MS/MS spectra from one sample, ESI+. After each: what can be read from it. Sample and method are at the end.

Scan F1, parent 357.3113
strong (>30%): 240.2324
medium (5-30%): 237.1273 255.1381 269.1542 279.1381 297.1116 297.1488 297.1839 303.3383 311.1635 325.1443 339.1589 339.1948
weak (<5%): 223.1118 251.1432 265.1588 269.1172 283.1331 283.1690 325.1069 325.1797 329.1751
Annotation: Ion C20H41N2O3+, likely [M+H]+ of C20H40N2O3; structure open. RT = 10.7 min.
Fragment ions: 240.2324 C15H30NO+

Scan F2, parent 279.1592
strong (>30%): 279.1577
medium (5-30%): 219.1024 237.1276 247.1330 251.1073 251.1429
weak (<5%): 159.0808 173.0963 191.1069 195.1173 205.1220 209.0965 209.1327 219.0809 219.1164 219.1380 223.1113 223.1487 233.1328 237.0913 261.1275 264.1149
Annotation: Precursor loses CH4O to 247.1330, C2H4O2 to 219.1380. No formula scored well. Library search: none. RT = 10.7 min

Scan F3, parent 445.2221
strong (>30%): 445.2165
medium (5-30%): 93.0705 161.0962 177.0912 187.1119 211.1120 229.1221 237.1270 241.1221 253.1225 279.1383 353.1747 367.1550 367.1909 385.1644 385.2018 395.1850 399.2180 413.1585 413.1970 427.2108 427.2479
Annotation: Ion formula C25H33O7+; adduct and structure open. RT = 10.8 min.
Fragment ions: 93.0705 C7H9+; 161.0962 C11H13O+; 177.0912 C11H13O2+; 187.1119 C13H15O+; 211.1120 C15H15O+; 229.1221 C15H17O2+; 241.1221 C16H17O2+; 253.1225 C17H17O2+; 279.1383 C19H19O2+; 353.1747 C22H25O4+ (C3H8O3 lost); 367.1550 C22H23O5+ (C3H10O2 lost); 367.1909 C23H27O4+ (C2H6O3 lost); 385.2018 C23H29O5+ (C2H4O2 lost); 399.2180 C24H31O5+ (CH2O2 lost); 413.1970 C24H29O6+ (CH4O lost)

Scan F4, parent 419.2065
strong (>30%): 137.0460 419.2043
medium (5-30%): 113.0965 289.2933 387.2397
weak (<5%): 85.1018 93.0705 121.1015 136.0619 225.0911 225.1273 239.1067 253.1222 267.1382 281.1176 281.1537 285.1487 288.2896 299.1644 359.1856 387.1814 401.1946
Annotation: Low-mass fragments fit 137.0460 C5H5N4O+, 113.0965 C7H13O+. No formula scored well. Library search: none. RT = 10.8 min

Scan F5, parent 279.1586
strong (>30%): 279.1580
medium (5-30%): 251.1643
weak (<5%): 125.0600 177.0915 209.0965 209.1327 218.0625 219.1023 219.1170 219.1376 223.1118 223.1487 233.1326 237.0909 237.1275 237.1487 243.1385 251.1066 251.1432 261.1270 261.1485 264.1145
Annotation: Precursor loses H2O to 261.1485, CO to 251.1643, C2H2O to 237.1487, C2H4O2 to 219.1376. Low-mass fragments fit 125.0600 C7H9O2+. No formula scored well. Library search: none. RT = 10.8 min

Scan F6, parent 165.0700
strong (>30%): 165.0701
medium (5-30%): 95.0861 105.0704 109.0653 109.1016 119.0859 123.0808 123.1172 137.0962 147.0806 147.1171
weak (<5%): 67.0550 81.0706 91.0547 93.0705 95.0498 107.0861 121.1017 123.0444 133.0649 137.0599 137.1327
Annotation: Low-mass fragments fit 91.0547 C7H7+. No formula scored well. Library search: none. RT = 10.8 min

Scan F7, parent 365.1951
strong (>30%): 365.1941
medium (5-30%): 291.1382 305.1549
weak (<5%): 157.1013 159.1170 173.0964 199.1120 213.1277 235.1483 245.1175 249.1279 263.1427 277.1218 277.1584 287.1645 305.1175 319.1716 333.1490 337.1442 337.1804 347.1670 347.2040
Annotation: Low-mass fragments fit 159.1170 C12H15+, 157.1013 C12H13+. No formula scored well. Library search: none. RT = 10.9 min

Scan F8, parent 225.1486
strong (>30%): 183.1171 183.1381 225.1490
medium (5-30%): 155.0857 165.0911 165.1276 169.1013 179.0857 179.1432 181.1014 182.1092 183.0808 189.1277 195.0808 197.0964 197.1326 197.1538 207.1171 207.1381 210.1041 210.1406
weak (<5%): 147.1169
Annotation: Ion C13H21O3+, likely [M+H]+ of C13H20O3; structure open. RT = 10.9 min

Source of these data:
Listed for the study as a whole: Synechococcus, environmental samples
MS platform: Orbitrap QExactive HF
Preparation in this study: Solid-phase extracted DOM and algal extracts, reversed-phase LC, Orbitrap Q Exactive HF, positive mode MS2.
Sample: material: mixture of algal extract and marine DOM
Title: DOM Interlab-LCMS 2021 - lab15
Keywords: DOM, Interlab Study
